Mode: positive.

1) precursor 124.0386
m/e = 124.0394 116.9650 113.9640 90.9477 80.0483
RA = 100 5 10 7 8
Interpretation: Tentative composition C6H6NO2+. This scan alone may not settle the call. Retention time: 107 s.

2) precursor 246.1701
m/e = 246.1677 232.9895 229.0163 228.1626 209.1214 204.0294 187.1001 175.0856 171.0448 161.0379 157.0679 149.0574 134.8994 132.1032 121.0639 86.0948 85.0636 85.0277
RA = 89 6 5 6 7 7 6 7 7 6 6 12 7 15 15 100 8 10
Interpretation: Tentative composition C12H24NO4+. Class: Carboxylic acids and derivatives. Estimated probability 0.75. Retention time: 109 s.
Assigned peaks: 85.0277: C4H5O2+ (loss of C8H19NO2) | 85.0636: C5H9O+ (loss of C7H15NO3) | 86.0948: C5H12N+ (loss of C7H12O4) | 121.0639: C8H9O+ (loss of C4H15NO3) | 246.1677: C12H24NO4+ (precursor)

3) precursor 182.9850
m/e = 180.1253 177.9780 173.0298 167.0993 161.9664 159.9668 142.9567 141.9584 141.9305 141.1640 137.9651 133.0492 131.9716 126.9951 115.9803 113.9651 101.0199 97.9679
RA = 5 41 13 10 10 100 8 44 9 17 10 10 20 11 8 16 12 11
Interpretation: Likely inorganic or metal-containing ion. Estimated probability 0.80. Retention time: 124 s.

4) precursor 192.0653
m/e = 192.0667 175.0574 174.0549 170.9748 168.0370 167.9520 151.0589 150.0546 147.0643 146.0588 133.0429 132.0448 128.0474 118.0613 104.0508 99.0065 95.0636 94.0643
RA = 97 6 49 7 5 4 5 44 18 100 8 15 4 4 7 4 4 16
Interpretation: Tentative formulas, best first: C10H10NO3+ (score 0.98, explains 59%). The first would be C10H9NO3 as [M+H]+. Assuming C10H10NO3+: peaks explained: 174.0549 C10H8NO2+, 150.0546 C8H8NO2+, 146.0588 C9H8NO+, 132.0448 C8H6NO+, 94.0643 C6H8N+. Precursor loses H2O to 174.0549, C2H2O to 150.0546, CH2O2 to 146.0588. Retention time: 134 s.

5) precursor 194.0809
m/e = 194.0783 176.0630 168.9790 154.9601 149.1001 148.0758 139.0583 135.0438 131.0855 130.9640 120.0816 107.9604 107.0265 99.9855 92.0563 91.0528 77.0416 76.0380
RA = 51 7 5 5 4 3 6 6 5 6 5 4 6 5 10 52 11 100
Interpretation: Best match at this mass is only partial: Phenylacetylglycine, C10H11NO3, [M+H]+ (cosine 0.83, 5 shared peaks). Tentative formulas, best first: C10H12NO3+ (score 0.94, explains 49%). The first would be C10H11NO3 as [M+H]+. Assuming C10H12NO3+: assigned ions: 135.0438 C8H7O2+, 120.0816 C8H10N+, 91.0528 C7H7+, 76.0380 C2H6NO2+. Retention time: 114 s.

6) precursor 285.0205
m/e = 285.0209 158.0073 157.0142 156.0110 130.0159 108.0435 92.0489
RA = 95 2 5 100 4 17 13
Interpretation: [M+H]+ of C10H9ClN4O2S; best candidate, uncertain: Sulfachloropyridazine, Nc1ccc(S(=O)(=O)Nc2ccc(Cl)nn2)cc1. Class: Benzene and substituted derivatives. Estimated probability 0.61. Retention time: 126 s.
Structure candidates for C10H9ClN4O2S [M+H]+, most likely first: Sulfachloropyridazine, Nc1ccc(S(=O)(=O)Nc2ccc(Cl)nn2)cc1: 0.61 | Sulfaclozine, Nc1ccc(S(=O)(=O)Nc2cncc(Cl)n2)cc1: 0.04 | something else: 0.35
Assigned peaks: 92.0489: C6H6N+ (loss of C4H4ClN3O2S) | 108.0435: C6H6NO+ (loss of C4H4ClN3OS) | 156.0110: C6H6NO2S+ (loss of C4H4ClN3) | 285.0209: C10H10ClN4O2S+ (precursor)

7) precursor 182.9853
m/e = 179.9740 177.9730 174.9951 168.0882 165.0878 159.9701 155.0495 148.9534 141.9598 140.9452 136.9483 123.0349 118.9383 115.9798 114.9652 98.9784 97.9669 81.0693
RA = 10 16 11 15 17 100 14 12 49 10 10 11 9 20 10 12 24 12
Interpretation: Likely inorganic or metal-containing ion. This scan alone may not settle the call. Estimated probability 0.78. Retention time: 135 s.

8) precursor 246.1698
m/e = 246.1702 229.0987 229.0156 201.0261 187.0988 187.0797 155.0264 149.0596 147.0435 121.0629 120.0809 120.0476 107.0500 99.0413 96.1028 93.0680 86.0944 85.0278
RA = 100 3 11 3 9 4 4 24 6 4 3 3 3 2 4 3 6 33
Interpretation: Tentative composition C12H24NO4+. Retention time: 107 s.

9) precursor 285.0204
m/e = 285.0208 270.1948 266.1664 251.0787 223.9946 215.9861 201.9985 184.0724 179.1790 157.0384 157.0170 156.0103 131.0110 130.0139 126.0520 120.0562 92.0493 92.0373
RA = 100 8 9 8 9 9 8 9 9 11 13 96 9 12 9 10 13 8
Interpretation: [M+H]+ of C10H9ClN4O2S; best candidate, uncertain: Sulfaclozine, Nc1ccc(S(=O)(=O)Nc2cncc(Cl)n2)cc1. Class: Benzene and substituted derivatives. Estimated probability 0.56. Retention time: 130 s.
Structure candidates for C10H9ClN4O2S [M+H]+, most likely first: Sulfaclozine, Nc1ccc(S(=O)(=O)Nc2cncc(Cl)n2)cc1: 0.56 | Sulfachloropyridazine, Nc1ccc(S(=O)(=O)Nc2ccc(Cl)nn2)cc1: 0.37 | something else: 0.07
Assigned peaks: 92.0493: C6H6N+ (loss of C4H4ClN3O2S) | 156.0103: C6H6NO2S+ (loss of C4H4ClN3) | 157.0384: C9H5N2O+ (loss of CH5ClN2OS) | 285.0208: C10H10ClN4O2S+ (precursor)

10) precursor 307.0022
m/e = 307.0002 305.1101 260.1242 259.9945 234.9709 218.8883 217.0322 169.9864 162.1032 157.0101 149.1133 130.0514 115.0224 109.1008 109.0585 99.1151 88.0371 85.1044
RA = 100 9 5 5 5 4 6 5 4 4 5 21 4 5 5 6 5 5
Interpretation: The ion is C10H9ClN4NaO2S+. This ion alone may not settle the call. Retention time: 127 s.

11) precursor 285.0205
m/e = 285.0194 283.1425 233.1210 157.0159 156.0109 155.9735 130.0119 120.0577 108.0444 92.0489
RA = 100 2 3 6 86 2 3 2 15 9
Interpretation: [M+H]+ of C10H9ClN4O2S; best candidate, uncertain: Sulfachloropyridazine, Nc1ccc(S(=O)(=O)Nc2ccc(Cl)nn2)cc1. Class: Benzene and substituted derivatives. Estimated probability 0.60. Retention time: 129 s.
Structure candidates for C10H9ClN4O2S [M+H]+, most likely first: Sulfachloropyridazine, Nc1ccc(S(=O)(=O)Nc2ccc(Cl)nn2)cc1: 0.60 | Sulfaclozine, Nc1ccc(S(=O)(=O)Nc2cncc(Cl)n2)cc1: 0.04 | something else: 0.36
Assigned peaks: 92.0489: C6H6N+ (loss of C4H4ClN3O2S) | 108.0444: C6H6NO+ (loss of C4H4ClN3OS) | 156.0109: C6H6NO2S+ (loss of C4H4ClN3) | 285.0194: C10H10ClN4O2S+ (precursor)

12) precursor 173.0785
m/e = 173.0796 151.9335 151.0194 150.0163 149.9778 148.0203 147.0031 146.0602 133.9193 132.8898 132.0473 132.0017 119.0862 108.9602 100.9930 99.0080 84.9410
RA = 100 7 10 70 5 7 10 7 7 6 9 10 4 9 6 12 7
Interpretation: No annotation. Retention time: 136 s.

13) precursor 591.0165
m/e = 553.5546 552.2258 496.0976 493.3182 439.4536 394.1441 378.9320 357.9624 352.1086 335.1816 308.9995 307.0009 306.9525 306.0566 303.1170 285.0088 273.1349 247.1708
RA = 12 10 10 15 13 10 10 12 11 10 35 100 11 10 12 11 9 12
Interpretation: The ion is C20H18Cl2N8NaO4S2+. This scan alone may not settle the call. Estimated probability 0.95. Retention time: 128 s.

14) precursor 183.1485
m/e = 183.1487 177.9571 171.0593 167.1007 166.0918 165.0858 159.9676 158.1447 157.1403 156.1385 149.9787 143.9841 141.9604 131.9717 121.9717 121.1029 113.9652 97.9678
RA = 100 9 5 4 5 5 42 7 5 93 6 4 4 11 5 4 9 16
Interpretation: Likely formula C10H18N2O ([M+H]+, ion C10H19N2O+). Estimated probability 0.89. Retention time: 143 s.
Assigned peaks: 156.1385: C9H18NO+ (loss of HCN) | 183.1487: C10H19N2O+ (precursor)

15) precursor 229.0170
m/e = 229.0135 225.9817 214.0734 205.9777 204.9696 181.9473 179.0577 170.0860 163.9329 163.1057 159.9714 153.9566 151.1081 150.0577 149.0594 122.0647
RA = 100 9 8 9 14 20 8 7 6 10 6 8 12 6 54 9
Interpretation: Precursor loses SO3 to 149.0594. Retention time: 108 s.

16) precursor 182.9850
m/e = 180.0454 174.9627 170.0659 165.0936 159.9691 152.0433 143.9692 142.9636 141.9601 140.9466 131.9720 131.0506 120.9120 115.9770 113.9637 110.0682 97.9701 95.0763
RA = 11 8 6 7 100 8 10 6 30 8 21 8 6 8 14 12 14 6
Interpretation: Likely inorganic or metal-containing ion. Estimated probability 0.80. Retention time: 138 s.

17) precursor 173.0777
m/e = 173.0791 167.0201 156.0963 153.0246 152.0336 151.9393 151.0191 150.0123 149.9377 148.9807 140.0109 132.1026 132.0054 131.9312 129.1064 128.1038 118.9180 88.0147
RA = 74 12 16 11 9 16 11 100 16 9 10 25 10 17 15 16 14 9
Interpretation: Not annotated. Retention time: 115 s.

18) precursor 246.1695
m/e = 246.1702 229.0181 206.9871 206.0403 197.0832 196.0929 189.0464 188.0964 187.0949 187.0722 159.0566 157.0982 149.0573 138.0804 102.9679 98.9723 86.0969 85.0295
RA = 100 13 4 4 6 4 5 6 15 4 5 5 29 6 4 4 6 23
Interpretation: Tentative composition C12H24NO4+. This scan alone may not settle the call. Retention time: 105 s.

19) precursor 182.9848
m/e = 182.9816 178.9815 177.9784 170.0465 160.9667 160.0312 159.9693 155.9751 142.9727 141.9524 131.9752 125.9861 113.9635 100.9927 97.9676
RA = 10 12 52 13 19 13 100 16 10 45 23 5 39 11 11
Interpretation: Likely inorganic or metal-containing ion. This scan alone may not settle the call. Estimated probability 0.72. Retention time: 128 s.

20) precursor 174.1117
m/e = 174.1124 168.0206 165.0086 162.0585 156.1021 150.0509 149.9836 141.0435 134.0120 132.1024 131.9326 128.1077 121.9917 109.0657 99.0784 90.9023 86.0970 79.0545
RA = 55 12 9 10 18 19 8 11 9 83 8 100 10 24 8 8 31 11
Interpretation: Likely formula C8H15NO3 ([M+H]+, ion C8H16NO3+). This scan alone may not settle the call. Estimated probability 0.79. Retention time: 119 s.
Structure candidates for C8H15NO3 [M+H]+, most likely first: N-acetyl-l-leucine, CC(=O)NC(CC(C)C)C(=O)O: 0.15 | N-Acetyl-allo-isoleucine, CCC(C)C(NC(C)=O)C(=O)O: 0.11 | N-acetyl-d-norleucine, CCCCC(NC(C)=O)C(=O)O: 0.03 | something else: 0.71
Assigned peaks: 79.0545: C6H7+ (loss of C2H9NO3) | 86.0970: C5H12N+ (loss of C3H4O3) | 109.0657: C7H9O+ (loss of CH7NO2) | 128.1077: C7H14NO+ (loss of CH2O2) | 132.1024: C6H14NO2+ (loss of C2H2O) | 156.1021: C8H14NO2+ (loss of H2O) | 174.1124: C8H16NO3+ (precursor)

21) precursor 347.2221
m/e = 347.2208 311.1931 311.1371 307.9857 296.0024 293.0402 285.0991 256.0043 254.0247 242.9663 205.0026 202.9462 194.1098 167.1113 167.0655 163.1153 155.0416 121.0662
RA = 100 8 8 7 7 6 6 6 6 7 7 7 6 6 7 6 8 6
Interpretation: Tentative composition C21H31O4+. Retention time: 161 s.

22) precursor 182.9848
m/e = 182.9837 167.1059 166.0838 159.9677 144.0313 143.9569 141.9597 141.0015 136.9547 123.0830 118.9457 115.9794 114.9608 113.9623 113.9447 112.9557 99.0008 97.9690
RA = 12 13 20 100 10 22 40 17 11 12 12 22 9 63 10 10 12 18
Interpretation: Likely inorganic or metal-containing ion. This scan alone may not settle the call. Estimated probability 0.77. Retention time: 103 s.

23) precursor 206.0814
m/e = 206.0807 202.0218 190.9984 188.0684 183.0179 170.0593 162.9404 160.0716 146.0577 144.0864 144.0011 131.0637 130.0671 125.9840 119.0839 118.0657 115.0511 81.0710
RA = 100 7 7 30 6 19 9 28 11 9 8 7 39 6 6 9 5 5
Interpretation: The ion is C11H12NO3+. Retention time: 126 s.

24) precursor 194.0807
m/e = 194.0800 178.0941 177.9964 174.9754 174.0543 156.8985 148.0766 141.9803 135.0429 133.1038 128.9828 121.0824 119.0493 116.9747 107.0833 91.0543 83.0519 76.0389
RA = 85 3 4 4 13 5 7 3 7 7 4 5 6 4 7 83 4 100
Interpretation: Tentative formulas, best first: C10H12NO3+ (score 0.88, explains 47%). The first would be C10H11NO3 as [M+H]+. Assuming C10H12NO3+: main product ions: 135.0429 C8H7O2+, 119.0493 C8H7O+, 91.0543 C7H7+, 76.0389 C2H6NO2+. Retention time: 116 s.

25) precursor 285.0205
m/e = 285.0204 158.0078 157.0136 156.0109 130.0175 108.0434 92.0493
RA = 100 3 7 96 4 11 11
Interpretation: [M+H]+ of C10H9ClN4O2S; best candidate, uncertain: Sulfachloropyridazine, Nc1ccc(S(=O)(=O)Nc2ccc(Cl)nn2)cc1. Class: Benzene and substituted derivatives. Estimated probability 0.61. Retention time: 125 s.
Structure candidates for C10H9ClN4O2S [M+H]+, most likely first: Sulfachloropyridazine, Nc1ccc(S(=O)(=O)Nc2ccc(Cl)nn2)cc1: 0.61 | Sulfaclozine, Nc1ccc(S(=O)(=O)Nc2cncc(Cl)n2)cc1: 0.04 | something else: 0.35
Assigned peaks: 92.0493: C6H6N+ (loss of C4H4ClN3O2S) | 108.0434: C6H6NO+ (loss of C4H4ClN3OS) | 156.0109: C6H6NO2S+ (loss of C4H4ClN3) | 285.0204: C10H10ClN4O2S+ (precursor)

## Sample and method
Organism or sample type: Mus musculus
MS platform: Bruker impact HD (Q-TOF)
Time: embryonic day 17.5
Title: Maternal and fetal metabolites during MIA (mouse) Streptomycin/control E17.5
